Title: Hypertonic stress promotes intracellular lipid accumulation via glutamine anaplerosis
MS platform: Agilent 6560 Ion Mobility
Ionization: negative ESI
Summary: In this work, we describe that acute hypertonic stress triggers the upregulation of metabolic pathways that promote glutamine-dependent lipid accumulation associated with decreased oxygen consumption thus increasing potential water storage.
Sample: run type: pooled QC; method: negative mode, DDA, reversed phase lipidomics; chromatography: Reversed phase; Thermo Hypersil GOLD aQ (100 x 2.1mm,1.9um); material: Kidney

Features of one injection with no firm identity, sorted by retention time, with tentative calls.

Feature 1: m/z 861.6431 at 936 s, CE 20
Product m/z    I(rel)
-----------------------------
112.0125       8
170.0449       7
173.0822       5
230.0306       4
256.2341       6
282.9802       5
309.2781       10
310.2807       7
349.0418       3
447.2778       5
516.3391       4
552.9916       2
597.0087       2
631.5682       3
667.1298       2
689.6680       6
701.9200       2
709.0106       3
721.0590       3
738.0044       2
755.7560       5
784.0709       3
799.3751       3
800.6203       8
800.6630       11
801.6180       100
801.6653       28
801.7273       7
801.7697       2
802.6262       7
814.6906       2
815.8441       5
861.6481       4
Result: Ion formula probably C47H91NO10P-. What was isolated is the M+1 isotope of that ion. The spectrum may be mixed.

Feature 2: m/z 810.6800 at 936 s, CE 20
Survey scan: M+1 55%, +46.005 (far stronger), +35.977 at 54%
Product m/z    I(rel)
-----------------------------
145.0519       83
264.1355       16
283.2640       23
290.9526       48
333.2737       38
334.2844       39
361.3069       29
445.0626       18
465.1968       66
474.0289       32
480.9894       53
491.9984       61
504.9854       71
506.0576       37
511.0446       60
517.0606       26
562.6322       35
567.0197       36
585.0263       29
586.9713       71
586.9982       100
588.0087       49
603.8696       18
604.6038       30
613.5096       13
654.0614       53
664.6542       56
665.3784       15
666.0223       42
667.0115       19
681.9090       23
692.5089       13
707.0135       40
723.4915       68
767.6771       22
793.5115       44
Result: Ion formula probably C48H92NO8-. Another ion of the same compound would help confirm this. Much of the strong signal is not assigned to this ion.

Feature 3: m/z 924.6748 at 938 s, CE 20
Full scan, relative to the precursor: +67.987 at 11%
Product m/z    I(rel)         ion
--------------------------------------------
112.9860       100            C2H2NaO4-
320.9856       6
391.1822       5              C14H31O12-
394.9946       9
400.9988       3
481.0111       3
505.2673       4
537.0287       5
577.0365       8
598.0060       4
609.9595       5
632.9952       5
639.6677       10
658.9651       3
661.0491       10
663.0598       5
698.1313       7
715.6683       11
720.9707       3
735.0743       4
744.5791       6
758.0689       3
772.5599       11
797.6598       3
804.9927       4
810.6768       5              C46H93NNaO8-
818.7936       3
820.8063       3
821.6892       4
828.9907       4
857.6771       4
864.6316       4
878.6545       3
882.8237       6
884.0399       6
905.0647       6
Result: Ion formula probably C50H95NNaO12-. Another ion of the same compound would help confirm this. Confidence 0.70.

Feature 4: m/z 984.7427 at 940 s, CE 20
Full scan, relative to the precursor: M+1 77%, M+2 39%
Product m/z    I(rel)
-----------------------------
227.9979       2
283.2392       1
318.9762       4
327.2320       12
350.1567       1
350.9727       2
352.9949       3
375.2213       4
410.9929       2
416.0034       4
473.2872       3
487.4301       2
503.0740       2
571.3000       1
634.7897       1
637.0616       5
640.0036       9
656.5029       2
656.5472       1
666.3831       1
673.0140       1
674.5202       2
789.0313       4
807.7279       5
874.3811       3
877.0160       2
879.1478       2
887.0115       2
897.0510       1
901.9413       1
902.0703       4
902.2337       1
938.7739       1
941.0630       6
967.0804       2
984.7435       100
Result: Ion formula probably C59H103NO8P-.

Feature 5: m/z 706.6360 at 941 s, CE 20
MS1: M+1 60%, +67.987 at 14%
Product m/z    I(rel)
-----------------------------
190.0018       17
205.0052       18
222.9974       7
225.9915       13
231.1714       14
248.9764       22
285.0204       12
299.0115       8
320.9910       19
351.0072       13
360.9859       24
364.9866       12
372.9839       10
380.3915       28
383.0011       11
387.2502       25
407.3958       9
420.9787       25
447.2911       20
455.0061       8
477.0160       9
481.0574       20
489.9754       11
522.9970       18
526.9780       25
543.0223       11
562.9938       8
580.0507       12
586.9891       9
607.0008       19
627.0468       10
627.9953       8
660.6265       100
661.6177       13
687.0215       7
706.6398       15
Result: Probably Cer 43:2;O2, C43H83NO3, as [M+HCOO]-. Much of the strong signal is not assigned to this ion.

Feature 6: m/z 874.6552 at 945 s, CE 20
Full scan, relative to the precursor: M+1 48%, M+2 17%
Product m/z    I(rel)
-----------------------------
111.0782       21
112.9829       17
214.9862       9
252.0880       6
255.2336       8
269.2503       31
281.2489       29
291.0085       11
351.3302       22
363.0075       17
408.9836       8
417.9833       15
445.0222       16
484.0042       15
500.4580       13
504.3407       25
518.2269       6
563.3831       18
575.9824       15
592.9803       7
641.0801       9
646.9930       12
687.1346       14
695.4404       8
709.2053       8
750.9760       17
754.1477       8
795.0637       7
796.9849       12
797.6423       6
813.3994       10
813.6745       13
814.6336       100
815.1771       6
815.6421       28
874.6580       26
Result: A weak lead: PE 41:1, C46H90NO8P, [M+CH3COO]-.

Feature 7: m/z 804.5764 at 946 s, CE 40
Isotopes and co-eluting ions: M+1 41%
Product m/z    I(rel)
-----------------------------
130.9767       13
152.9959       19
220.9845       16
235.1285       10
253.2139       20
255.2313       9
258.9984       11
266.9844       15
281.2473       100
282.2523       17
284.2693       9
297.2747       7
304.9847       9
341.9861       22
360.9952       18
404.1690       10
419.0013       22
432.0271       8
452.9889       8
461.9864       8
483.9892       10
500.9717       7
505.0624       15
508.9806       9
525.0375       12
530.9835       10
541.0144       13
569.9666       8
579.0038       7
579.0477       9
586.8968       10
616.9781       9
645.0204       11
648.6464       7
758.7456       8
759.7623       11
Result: Probably PC 34:1, C42H82NO8P, as [M+HCOO]-.

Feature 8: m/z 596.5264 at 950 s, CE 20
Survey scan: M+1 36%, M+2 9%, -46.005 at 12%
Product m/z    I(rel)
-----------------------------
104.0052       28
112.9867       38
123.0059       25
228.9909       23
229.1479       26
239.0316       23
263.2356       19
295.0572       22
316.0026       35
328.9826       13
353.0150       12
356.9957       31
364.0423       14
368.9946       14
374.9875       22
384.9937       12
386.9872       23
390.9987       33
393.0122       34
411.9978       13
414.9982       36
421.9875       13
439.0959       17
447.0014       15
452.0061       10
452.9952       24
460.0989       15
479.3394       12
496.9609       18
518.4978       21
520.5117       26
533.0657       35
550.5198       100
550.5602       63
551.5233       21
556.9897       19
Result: Composition C36H70NO5-; not identified further. Much of the strong signal is not assigned to this ion.

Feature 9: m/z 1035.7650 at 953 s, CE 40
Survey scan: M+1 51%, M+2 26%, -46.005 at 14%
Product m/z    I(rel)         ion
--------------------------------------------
152.9908       6
169.0853       9
199.0069       11
247.0288       5
253.2175       24
279.2322       15             C18H31O2-
281.2480       100            C18H33O2-
294.9800       4
305.2477       18             C20H33O2-
307.2634       12             C20H35O2-
318.9812       5
327.0248       8
351.1417       6              C11H28O10P-
429.3128       5              C24H46O4P-
443.2562       8
461.0627       9
468.2495       4
515.5496       4
543.3331       9
550.0359       4
583.9660       6
618.9645       6
619.9896       6
646.9738       8
684.0463       10
691.5769       10             C43H80O4P-
711.0071       9
746.0389       4
767.1064       3
798.0658       11
799.7839       4
805.0322       7
817.0428       5
852.0516       8
997.9329       3
1035.7695      10             C60H108O11P- (precursor)
Result: Ion formula probably C60H108O11P-. Confidence 0.58.

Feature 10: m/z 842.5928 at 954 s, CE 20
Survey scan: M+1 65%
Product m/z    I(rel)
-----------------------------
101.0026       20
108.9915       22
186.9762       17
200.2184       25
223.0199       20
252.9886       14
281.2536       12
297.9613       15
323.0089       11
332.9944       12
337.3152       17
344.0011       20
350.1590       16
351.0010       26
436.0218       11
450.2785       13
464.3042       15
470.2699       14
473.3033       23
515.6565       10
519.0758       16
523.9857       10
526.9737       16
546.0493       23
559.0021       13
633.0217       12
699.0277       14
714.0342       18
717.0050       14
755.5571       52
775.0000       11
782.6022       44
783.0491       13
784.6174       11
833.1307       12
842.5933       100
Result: Ion formula probably C46H85NO10P-.

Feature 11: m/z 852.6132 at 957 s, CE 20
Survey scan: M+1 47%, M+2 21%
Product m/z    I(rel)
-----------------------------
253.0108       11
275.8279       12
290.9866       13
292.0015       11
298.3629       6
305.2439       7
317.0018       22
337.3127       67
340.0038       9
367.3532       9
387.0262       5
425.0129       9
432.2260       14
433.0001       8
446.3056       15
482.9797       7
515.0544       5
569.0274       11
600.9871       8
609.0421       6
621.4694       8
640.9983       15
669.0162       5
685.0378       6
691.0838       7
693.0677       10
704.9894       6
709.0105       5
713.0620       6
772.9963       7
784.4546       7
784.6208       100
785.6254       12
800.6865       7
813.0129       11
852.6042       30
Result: Ion formula probably C48H87NO9P-.

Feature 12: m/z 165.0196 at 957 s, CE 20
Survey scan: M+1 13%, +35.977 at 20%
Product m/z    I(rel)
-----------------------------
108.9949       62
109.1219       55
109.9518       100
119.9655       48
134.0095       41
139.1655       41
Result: Ion formula probably C8H5O4-. Much of the strong signal is not assigned to this ion.

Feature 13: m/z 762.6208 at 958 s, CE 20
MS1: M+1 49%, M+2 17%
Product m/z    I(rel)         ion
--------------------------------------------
112.9850       100            C2H2NaO4-
144.9803       3
152.9945       3
246.9733       3
255.2395       5
283.2665       8
285.9901       5
289.0085       7
351.0060       4
374.0048       3
402.9949       7
413.0100       4
419.0069       3
421.0074       9
430.9709       11
442.9752       5
444.0094       8
455.0063       3
458.4664       3
469.0029       5
486.0153       7
501.0499       8
509.0373       4
509.9776       9
512.9936       4
519.0377       3
538.9926       5
550.9606       4
566.9868       3
632.1552       3
675.6783       11
698.9661       3
702.5406       5
723.9944       6
743.0364       6
762.6262       3              C44H85NNaO7- (precursor)
Result: Ion formula probably C44H85NNaO7-. Another ion of the same compound would help confirm this. Confidence 0.65.

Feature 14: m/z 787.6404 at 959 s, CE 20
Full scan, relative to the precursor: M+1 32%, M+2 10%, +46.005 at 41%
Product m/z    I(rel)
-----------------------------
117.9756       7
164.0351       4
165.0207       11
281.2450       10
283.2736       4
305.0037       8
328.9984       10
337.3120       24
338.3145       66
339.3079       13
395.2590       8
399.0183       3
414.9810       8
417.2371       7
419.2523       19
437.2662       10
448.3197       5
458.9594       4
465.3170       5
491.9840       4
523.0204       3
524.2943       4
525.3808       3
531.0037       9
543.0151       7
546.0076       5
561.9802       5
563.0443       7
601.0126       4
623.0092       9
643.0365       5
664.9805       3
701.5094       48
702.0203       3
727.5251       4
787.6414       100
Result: Ion formula probably C45H89NO7P-. What was isolated is the M+1 isotope of that ion.

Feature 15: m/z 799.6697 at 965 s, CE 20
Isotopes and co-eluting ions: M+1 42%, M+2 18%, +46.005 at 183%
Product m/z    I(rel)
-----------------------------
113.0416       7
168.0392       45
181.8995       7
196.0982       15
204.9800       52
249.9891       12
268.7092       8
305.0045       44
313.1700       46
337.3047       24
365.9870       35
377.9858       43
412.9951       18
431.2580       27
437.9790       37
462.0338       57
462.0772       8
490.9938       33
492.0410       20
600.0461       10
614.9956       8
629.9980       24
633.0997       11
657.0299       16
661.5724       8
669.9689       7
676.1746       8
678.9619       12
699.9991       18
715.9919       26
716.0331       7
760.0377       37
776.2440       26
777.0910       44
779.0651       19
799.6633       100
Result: Ion formula probably C46H92N2O6P-. Another ion of the same compound would help confirm this.
